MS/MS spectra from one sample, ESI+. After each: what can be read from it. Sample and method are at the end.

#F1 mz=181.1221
strong (>30%): 91.054 [C7H7+ loss of C4H10O2] 93.069 [C7H9+ loss of C4H8O2] 107.086 [C8H11+ loss of C3H6O2] 115.054 [C9H7+ loss of C2H10O2] 135.117 [C10H15+ loss of CH2O2] 163.113 [C11H15O+ loss of H2O] 166.070 181.121 [C11H17O2+ (precursor)]
medium (5-30%): 56.965 72.938 77.039 [C6H5+] 79.053 81.070 [C6H9+] 95.010 95.085 [C7H11+ loss of C4H6O2] 105.047 105.070 [C8H9+ loss of C3H8O2] 109.032 109.066 109.106 114.946 121.098 121.109 131.976 136.121 139.085 145.101 [C11H13+ loss of 2 H2O] 157.061
[M+H]+ of C11H16O2; best candidate, uncertain: Dihydroactinidiolide, CC1(C)CCCC2(C)OC(=O)C=C12. A better scan would help confirm this. Confidence 0.54. Observed at 503 s.
Candidates for C11H16O2 [M+H]+, with the chance of each: Dihydroactinidiolide, CC1(C)CCCC2(C)OC(=O)C=C12 0.54; 6-methyl-3-methylidene-1-oxaspiro[4.5]decan-2-one, C=C1CC2(CCCCC2C)OC1=O 0.07; 3-ethyl-3-methyl-4,5,6,7-tetrahydro-2-benzofuran-1-one, CCC1(C)OC(=O)C2=C1CCCC2 0.04; something else 0.35

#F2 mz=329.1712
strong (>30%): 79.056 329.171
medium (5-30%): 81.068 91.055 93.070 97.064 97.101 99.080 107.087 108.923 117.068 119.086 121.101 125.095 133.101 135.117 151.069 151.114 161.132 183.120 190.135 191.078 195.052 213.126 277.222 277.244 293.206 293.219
The ion is C18H26NaO4+. This ion alone may not settle the call. Observed at 520 s.

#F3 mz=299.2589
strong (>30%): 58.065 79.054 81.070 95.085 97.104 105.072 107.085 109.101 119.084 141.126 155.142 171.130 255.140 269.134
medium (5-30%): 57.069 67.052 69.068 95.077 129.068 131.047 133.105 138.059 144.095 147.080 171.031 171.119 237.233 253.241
Tentative composition C18H35O3+. Some main peaks are unassigned, so the spectrum may be mixed. Observed at 550 s.

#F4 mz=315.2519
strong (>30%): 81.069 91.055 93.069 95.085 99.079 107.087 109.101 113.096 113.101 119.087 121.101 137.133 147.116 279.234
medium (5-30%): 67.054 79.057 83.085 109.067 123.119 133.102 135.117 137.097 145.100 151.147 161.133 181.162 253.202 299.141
Tentative composition C18H35O4+. Observed at 531 s.

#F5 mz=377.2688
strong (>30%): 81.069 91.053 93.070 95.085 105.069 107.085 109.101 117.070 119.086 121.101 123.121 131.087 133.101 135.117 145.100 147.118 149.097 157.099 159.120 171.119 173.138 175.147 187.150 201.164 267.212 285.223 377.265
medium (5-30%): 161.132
Ranked ion formulas (unconfirmed): C23H37O4+ 0.47. By mass alone: 161.132 C12H17+, 135.117 C10H15+, 133.101 C10H13+, 121.101 C9H13+, 119.086 C9H11+, 117.070 C9H9+, 109.101 C8H13+, 95.085 C7H11+, 93.070 C7H9+, 81.069 C6H9+. Observed at 539 s.

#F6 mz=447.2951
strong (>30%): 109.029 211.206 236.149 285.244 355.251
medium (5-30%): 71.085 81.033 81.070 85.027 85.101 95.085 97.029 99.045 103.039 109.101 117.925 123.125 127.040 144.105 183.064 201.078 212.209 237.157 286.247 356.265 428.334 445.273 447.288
By mass alone: 109.101 C8H13+, 109.029 C6H5O2+, 103.039 C4H7O3+, 97.029 C5H5O2+, 95.085 C7H11+, 85.101 C6H13+, 81.070 C6H9+, 81.033 C5H5O+, 71.085 C5H11+. Observed at 556 s.

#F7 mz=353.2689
strong (>30%): 81.070 [C6H9+] 93.069 [C7H9+] 95.086 [C7H11+] 107.086 [C8H11+] 109.101 [C8H13+] 121.100 [C9H13+] 131.085 [C10H11+] 149.132 [C11H17+] 243.211 [C18H27+] 261.221 [C18H29O+ loss of C3H8O3]
medium (5-30%): 79.055 91.053 [C7H7+] 96.090 105.070 [C8H9+] 117.068 119.087 [C9H11+] 123.117 [C9H15+] 133.102 135.120 145.102 [C11H13+] 147.117 [C11H15+] 159.113 173.131 187.150 262.233 279.238 316.211 317.222
Tentatively the lipid MG 18:3 (C21H36O4, [M+H]+). Confidence 0.56. Observed at 535 s.

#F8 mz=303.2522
strong (>30%): 57.071 [C4H9+] 81.069 [C6H9+] 95.086 [C7H11+] 109.102 [C8H13+] 211.211 285.245
medium (5-30%): 69.070 [C5H9+] 71.086 [C5H11+] 83.085 85.101 [C6H13+] 97.101 [C7H13+] 105.071 [C8H9+] 107.088 113.059 [C6H9O2+] 119.088 123.118 131.083 133.012 143.086 145.100 155.084 171.118 173.145 178.058 212.206 229.218 255.193 285.150
Likely formula C17H34O4 ([M+H]+, ion C17H35O4+). Likely class: Glycerolipids. Confidence 0.94. Observed at 527 s.

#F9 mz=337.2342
strong (>30%): 337.237
medium (5-30%): 79.054 [C6H7+] 81.069 [C6H9+] 83.087 91.054 [C7H7+] 93.070 [C7H9+] 95.085 [C7H11+] 97.064 [C6H9O+] 105.070 [C8H9+] 107.085 [C8H11+] 117.069 [C9H9+] 119.086 [C9H11+] 121.068 121.102 [C9H13+] 131.083 135.119 145.099 147.127 149.133 [C11H17+] 157.101 [C12H13+] 159.115 163.111 [C11H15O+] 171.118 173.137 185.134 [C14H17+] 281.195 335.217 335.232
Tentative composition C18H34NaO4+. This ion alone may not settle the call. Confidence 0.77. Observed at 533 s.

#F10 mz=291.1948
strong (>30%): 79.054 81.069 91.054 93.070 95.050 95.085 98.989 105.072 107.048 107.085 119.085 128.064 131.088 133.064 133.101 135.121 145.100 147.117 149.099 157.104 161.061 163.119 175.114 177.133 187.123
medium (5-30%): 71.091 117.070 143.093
The ion is C18H27O3+. Observed at 515 s.

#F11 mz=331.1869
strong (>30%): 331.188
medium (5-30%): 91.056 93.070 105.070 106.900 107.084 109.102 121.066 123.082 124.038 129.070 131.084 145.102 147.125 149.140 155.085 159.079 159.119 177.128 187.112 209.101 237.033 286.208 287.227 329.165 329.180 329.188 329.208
Tentative composition C18H28NaO4+. This spectrum alone may not be enough to confirm it. Observed at 502 s.

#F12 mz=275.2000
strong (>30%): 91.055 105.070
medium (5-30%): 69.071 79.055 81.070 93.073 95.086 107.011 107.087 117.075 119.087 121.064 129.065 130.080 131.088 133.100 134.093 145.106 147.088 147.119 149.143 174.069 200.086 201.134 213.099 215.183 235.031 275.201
The ion is C18H27O2+. Observed at 537 s.

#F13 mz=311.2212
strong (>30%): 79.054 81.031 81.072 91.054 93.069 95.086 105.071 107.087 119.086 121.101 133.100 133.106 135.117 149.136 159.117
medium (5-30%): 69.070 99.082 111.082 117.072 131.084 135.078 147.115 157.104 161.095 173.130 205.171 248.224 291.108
The ion is C18H31O4+. Observed at 512 s.

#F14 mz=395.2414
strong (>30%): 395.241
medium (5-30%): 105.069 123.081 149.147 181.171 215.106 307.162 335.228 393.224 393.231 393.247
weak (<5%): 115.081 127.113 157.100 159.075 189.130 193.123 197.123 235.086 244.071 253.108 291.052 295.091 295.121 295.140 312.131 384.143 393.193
By mass alone: 123.081 C8H11O+. Observed at 508 s.

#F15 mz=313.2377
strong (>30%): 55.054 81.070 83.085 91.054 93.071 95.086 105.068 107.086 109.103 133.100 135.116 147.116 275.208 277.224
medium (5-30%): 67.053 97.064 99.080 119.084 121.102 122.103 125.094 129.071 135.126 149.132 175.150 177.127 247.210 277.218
The ion is C18H33O4+. Observed at 520 s.

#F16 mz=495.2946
strong (>30%): 81.069 [C6H9+] 85.028 [C4H5O2+] 91.039 [C3H7O3+] 93.070 [C7H9+] 95.086 [C7H11+] 97.029 [C5H5O2+] 103.041 105.070 [C8H9+] 107.086 [C8H11+] 109.102 [C8H13+] 119.087 121.101 [C9H13+] 127.037 133.101 [C10H13+] 161.131 259.221 333.243 [C21H33O3+] 495.295 [C27H43O8+ (precursor)]
medium (5-30%): 91.050 101.024 [C4H5O3+] 117.073 135.117 [C10H15+] 147.123 149.132 [C11H17+] 159.123 183.068 241.198 362.255
Tentative composition C27H43O8+. Confidence 0.61. Observed at 544 s.

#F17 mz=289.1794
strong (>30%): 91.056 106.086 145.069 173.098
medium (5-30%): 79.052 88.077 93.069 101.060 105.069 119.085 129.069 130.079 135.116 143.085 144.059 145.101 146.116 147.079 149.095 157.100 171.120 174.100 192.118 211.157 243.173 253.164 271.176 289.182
Tentative composition C18H25O3+. Some main peaks are unassigned, so the spectrum may be mixed. Observed at 533 s.

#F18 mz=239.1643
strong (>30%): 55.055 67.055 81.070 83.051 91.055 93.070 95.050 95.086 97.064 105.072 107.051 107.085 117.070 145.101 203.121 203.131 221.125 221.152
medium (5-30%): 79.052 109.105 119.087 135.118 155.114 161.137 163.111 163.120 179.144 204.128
The ion is C14H23O3+. Observed at 508 s.

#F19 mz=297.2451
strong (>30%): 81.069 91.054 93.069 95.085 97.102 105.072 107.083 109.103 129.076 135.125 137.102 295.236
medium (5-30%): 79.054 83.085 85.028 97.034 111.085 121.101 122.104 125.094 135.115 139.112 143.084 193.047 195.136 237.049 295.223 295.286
By mass alone: 97.102 C7H13+, 93.069 C7H9+, 91.054 C7H7+, 85.028 C4H5O2+, 83.085 C6H11+. Observed at 535 s.

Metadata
Organism or sample type: Dictyotales
Acquired on: UHPLC-ESI-MS qTof
Preparation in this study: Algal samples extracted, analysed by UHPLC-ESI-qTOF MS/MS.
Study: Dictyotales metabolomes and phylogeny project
